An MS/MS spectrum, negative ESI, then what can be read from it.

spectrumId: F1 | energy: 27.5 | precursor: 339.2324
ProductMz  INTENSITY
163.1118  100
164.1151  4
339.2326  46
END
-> Tentative composition C23H31O2-.

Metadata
Species named by the depositors: Wisteria sinensis
MS platform: Q Exactive
Study: Reference metabolome of Wisteria sinensis, several tissues, redundant spectra removed
